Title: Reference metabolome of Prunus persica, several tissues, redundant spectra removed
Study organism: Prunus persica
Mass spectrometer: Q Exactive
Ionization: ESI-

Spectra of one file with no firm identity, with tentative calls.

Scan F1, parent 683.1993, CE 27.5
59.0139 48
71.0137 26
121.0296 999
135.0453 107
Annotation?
Formula candidates: C34H35O15- (score 0.51, explains 94%). The first would be C34H36O15 as [M-H]-. Assuming C34H35O15-: fragments: 135.0453 C8H7O2-, 121.0296 C7H5O2-, 59.0139 C2H3O2-. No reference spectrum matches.

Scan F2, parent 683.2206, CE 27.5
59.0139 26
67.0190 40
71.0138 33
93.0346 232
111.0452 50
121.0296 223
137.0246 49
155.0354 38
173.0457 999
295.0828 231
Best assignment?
Formula candidates: C31H39O17- (score 0.60, explains 100%); C42H36O7P- (score 0.11, explains 100%). The first would be C31H40O17 as [M-H]-. Assuming C31H39O17-: fragment formulas: 295.0828 C14H15O7-, 173.0457 C7H9O5-, 137.0246 C7H5O3-, 121.0296 C7H5O2-, 111.0452 C6H7O2-, 93.0346 C6H5O-, 67.0190 C4H3O-. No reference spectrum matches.

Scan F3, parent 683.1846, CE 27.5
59.0139 34
85.0296 66 C4H5O2-
87.0088 26
93.0346 82 C6H5O-
133.0296 56 C8H5O2-
135.0453 239 C8H7O2-
155.0352 28
161.0246 72 C9H5O3-
173.0454 30
179.0353 153 C9H7O4-
191.0564 999 C7H11O6-
353.0884 181 C16H17O9-
395.0992 43 C18H19O10-
683.1843 73 C30H35O18- (precursor)
Identity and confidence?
Ion C30H35O18-, likely [M-H]- of C30H36O18; structure open.

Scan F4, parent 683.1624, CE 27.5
59.0140 43 C2H3O2-
71.0139 39
72.9933 30
75.0088 357 C2H3O3-
89.0245 70 C3H5O3-
117.0193 24
119.0503 149 C8H7O-
121.0297 140 C7H5O2-
135.0301 999 C4H7O5-
163.0402 107 C9H7O3-
327.0880 43 C18H15O6-
What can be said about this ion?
Best ion formula, uncertain: C33H31O16-.

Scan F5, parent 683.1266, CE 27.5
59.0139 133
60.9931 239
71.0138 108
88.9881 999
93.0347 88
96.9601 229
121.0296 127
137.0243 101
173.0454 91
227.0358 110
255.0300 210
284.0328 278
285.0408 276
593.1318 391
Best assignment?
Formula candidates: C32H27O17- (score 0.69, explains 94%). The first would be C32H28O17 as [M-H]-. Assuming C32H27O17-: main product ions: 593.1318 C30H25O13-, 285.0408 C15H9O6-, 227.0358 C13H7O4-, 173.0454 C7H9O5-, 137.0243 C7H5O3-, 121.0296 C7H5O2-, 93.0347 C6H5O-, 88.9881 C2HO4-, 71.0138 C3H3O2-, 60.9931 CHO3-, 59.0139 C2H3O2-. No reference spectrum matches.

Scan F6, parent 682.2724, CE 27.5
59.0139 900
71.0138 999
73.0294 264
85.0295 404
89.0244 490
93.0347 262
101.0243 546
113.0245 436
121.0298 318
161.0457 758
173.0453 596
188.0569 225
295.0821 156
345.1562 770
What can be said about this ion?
Formula candidates: C32H44NO15- (score 0.65, explains 100%). Assuming C32H44NO15-: fragment formulas: 345.1562 C16H25O8-, 295.0821 C14H15O7-, 188.0569 C7H10NO5-, 173.0453 C7H9O5-, 161.0457 C6H9O5-, 121.0298 C7H5O2-, 113.0245 C5H5O3-, 101.0243 C4H5O3-, 93.0347 C6H5O-, 89.0244 C3H5O3-, 85.0295 C4H5O2-, 73.0294 C3H5O2-, 71.0138 C3H3O2-, 59.0139 C2H3O2-. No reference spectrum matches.

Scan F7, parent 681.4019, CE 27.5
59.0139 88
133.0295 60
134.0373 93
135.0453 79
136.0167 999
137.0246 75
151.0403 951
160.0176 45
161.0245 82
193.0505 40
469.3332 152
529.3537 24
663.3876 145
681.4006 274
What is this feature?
By mass alone: 59.0139 C2H3O2-. Formula candidates: C41H53N4O5- (score 0.21, explains 86%). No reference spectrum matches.

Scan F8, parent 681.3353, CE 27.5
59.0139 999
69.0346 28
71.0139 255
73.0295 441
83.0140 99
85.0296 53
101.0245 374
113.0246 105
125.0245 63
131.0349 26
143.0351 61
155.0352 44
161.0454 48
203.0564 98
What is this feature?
Formula candidates: C31H53O16- (score 0.58, explains 100%). Assuming C31H53O16-: fragments: 203.0564 C8H11O6-, 161.0454 C6H9O5-, 155.0352 C7H7O4-, 143.0351 C6H7O4-, 125.0245 C6H5O3-, 113.0246 C5H5O3-, 101.0245 C4H5O3-, 85.0296 C4H5O2-, 83.0140 C4H3O2-, 73.0295 C3H5O2-, 71.0139 C3H3O2-, 59.0139 C2H3O2-. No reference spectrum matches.

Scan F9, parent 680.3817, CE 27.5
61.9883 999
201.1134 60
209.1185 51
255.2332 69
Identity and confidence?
Formula candidates: C39H54NO9- (score 0.13, explains 80%). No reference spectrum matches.

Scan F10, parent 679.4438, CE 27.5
59.0139 999 C2H3O2-
61.9884 40
71.0138 118 C3H3O2-
89.0244 106 C3H5O3-
101.0243 54 C4H5O3-
113.0244 36
119.0348 68 C4H7O4-
121.0296 93 C7H5O2-
145.0298 45 C9H5O2-
179.0561 104 C6H11O6-
619.4210 41 C36H59O8-
What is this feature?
Best ion formula, uncertain: C38H63O10-.

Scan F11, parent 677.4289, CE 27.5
59.0139 999 C2H3O2-
61.9884 58
71.0141 27
617.4064 171 C36H57O8-
What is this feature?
Best ion formula, uncertain: C38H61O10-.

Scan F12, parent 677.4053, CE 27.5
59.0140 689 C2H3O2-
61.9885 176
72.9266 145
121.0294 906 C7H5O2-
145.9034 188
150.0689 188 C9H10O2-•
173.0459 214 C7H9O5-
435.2183 228 C27H31O5-
479.3749 723 C29H51O5-
677.4039 999 C41H57O8- (precursor)
Annotation?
Best ion formula, uncertain: C41H57O8-.

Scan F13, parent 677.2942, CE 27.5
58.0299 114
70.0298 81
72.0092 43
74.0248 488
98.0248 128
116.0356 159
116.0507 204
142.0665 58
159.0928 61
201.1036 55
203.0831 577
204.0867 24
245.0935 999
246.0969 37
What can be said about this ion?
By mass alone: 159.0928 C10H11N2-, 142.0665 C10H8N-, 116.0507 C8H6N-, 116.0356 C4H6NO3-, 98.0248 C4H4NO2-, 74.0248 C2H4NO2-, 70.0298 C3H4NO-, 58.0299 C2H4NO-. Formula candidates: C34H41N6O9- (score 0.14, explains 98%). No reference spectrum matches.

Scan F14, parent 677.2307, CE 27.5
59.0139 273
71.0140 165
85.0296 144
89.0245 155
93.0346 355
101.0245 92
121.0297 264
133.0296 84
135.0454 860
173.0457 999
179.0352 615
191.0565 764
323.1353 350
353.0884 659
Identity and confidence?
Formula candidates: C29H41O18- (score 0.81, explains 97%). Assuming C29H41O18-: peaks explained: 353.0884 C16H17O9-, 323.1353 C13H23O9-, 191.0565 C7H11O6-, 179.0352 C9H7O4-, 173.0457 C7H9O5-, 135.0454 C8H7O2-, 133.0296 C8H5O2-, 121.0297 C7H5O2-, 101.0245 C4H5O3-, 93.0346 C6H5O-, 89.0245 C3H5O3-, 85.0296 C4H5O2-, 71.0140 C3H3O2-, 59.0139 C2H3O2-. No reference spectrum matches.

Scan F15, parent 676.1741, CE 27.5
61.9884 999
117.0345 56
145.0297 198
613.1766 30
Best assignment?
Formula candidates: C27H34NO19- (score 0.78, explains 94%). Assuming C27H34NO19-: main product ions: 145.0297 C9H5O2-, 117.0345 C8H5O-. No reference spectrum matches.

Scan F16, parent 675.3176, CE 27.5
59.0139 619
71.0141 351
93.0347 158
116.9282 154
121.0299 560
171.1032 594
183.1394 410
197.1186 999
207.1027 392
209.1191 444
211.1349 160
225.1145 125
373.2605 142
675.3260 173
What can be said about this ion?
By mass alone: 171.1032 C9H15O3-, 93.0347 C6H5O-, 71.0141 C3H3O2-, 59.0139 C2H3O2-. No formula scored well. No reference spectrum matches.

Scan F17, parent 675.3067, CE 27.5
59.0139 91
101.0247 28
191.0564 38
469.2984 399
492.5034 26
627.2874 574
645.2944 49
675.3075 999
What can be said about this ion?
By mass alone: 59.0139 C2H3O2-. Formula candidates: C32H51O13S- (score 0.13, explains 93%). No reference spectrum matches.

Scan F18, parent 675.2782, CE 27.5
58.0298 117 C2H4NO-
70.0298 76 C3H4NO-
72.0091 30
72.0454 21
74.0247 482 C2H4NO2-
98.0248 125 C4H4NO2-
116.0355 156 C4H6NO3-
116.0506 222 C8H6N-
130.0664 23
142.0662 42 C10H8N-
159.0928 50 C10H11N2-
201.1037 42 C12H13N2O-
203.0830 577 C11H11N2O2-
245.0934 999 C13H13N2O3-
Identity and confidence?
Best ion formula, uncertain: C33H43N2O13-.

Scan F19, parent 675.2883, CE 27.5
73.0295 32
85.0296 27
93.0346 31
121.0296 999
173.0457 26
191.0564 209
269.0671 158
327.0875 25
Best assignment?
Formula candidates: C31H47O16- (score 0.56, explains 100%). Assuming C31H47O16-: fragment formulas: 269.0671 C12H13O7-, 191.0564 C7H11O6-, 121.0296 C7H5O2-. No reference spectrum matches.

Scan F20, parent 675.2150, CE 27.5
59.0139 206 C2H3O2-
71.0139 163 C3H3O2-
75.0086 177 C2H3O3-
85.0296 165 C4H5O2-
108.0219 681 C6H4O2-•
109.0297 628 C6H5O2-
152.0118 892 C7H4O4-•
153.0196 410 C7H5O4-
155.1080 456 C9H15O2-
177.0412 152 C6H9O6-
191.0564 207 C7H11O6-
199.0981 152 C10H15O4-
657.2039 147 C29H37O17-
675.2145 999 C29H39O18- (precursor)
Best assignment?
Best ion formula, uncertain: C29H39O18-.

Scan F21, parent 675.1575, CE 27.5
55.0189 74 C3H3O-
69.0346 999 C4H5O-
93.0346 188 C6H5O-
97.0295 202 C5H5O2-
99.0089 281 C4H3O3-
119.0502 214 C8H7O-
121.0296 220 C7H5O2-
137.0245 154 C7H5O3-
141.0198 85 C6H5O4-
163.0402 176 C9H7O3-
185.0094 374 C7H5O6-
191.0564 252 C7H11O6-
307.0468 420 C14H11O8-
327.0875 169 C18H15O6-
Annotation?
Best ion formula, uncertain: C31H31O17-.

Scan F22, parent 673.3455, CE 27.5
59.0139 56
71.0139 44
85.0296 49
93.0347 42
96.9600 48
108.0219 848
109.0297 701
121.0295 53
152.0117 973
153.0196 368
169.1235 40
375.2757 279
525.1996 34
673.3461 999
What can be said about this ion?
By mass alone: 109.0297 C6H5O2-, 85.0296 C4H5O2-, 59.0139 C2H3O2-. Formula candidates: C33H53O14- (score 0.39, explains 94%). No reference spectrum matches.

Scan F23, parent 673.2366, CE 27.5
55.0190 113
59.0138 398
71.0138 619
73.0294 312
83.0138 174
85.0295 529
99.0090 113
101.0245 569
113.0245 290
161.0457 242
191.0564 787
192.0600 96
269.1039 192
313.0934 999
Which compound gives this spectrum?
Formula candidates: C30H41O17- (score 0.55, explains 97%). Assuming C30H41O17-: fragments: 313.0934 C14H17O8-, 269.1039 C13H17O6-, 191.0564 C7H11O6-, 161.0457 C6H9O5-, 113.0245 C5H5O3-, 101.0245 C4H5O3-, 99.0090 C4H3O3-, 85.0295 C4H5O2-, 83.0138 C4H3O2-, 73.0294 C3H5O2-, 71.0138 C3H3O2-, 59.0138 C2H3O2-, 55.0190 C3H3O-. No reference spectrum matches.

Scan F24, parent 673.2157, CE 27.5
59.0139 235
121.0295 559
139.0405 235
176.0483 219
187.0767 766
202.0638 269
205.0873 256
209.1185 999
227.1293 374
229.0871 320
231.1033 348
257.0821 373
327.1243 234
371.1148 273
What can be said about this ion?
By mass alone: 139.0405 C7H7O3-, 59.0139 C2H3O2-. Formula candidates: C33H37O15- (score 0.29, explains 100%). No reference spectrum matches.

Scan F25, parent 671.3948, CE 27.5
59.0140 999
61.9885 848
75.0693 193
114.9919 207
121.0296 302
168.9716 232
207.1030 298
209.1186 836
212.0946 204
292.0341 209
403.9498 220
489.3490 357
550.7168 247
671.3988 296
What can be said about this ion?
By mass alone: 59.0140 C2H3O2-. Formula candidates: C34H59N2O9S- (score 0.32, explains 82%). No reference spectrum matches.

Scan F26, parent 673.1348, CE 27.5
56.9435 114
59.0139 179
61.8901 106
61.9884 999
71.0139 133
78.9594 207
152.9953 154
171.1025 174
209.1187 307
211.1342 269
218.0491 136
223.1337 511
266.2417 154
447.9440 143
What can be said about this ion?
By mass alone: 71.0139 C3H3O2-, 59.0139 C2H3O2-. No formula scored well. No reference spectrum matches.

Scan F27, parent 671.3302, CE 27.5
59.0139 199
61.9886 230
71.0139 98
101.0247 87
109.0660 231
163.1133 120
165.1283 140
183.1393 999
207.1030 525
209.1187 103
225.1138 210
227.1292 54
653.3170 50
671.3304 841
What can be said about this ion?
Formula candidates: C33H51O14- (score 0.76, explains 93%). Assuming C33H51O14-: peaks explained: 653.3170 C33H49O13-, 227.1292 C12H19O4-, 225.1138 C12H17O4-, 209.1187 C12H17O3-, 207.1030 C12H15O3-, 183.1393 C11H19O2-, 165.1283 C11H17O-, 163.1133 C11H15O-, 109.0660 C7H9O-, 101.0247 C4H5O3-, 71.0139 C3H3O2-, 59.0139 C2H3O2-. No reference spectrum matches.

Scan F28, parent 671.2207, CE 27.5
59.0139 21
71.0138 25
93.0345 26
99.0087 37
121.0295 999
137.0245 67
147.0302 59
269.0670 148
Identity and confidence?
Formula candidates: C30H39O17- (score 0.60, explains 100%). The first would be C30H40O17 as [M-H]-. Assuming C30H39O17-: assigned ions: 269.0670 C12H13O7-, 147.0302 C5H7O5-, 137.0245 C7H5O3-, 121.0295 C7H5O2-. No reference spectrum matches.

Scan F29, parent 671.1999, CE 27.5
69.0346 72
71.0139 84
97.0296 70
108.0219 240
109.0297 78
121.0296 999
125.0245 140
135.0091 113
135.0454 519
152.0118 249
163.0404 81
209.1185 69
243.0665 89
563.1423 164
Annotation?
By mass alone: 125.0245 C6H5O3-, 109.0297 C6H5O2-, 97.0296 C5H5O2-, 71.0139 C3H3O2-, 69.0346 C4H5O-. Formula candidates: C33H35O15- (score 0.31, explains 100%). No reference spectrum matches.
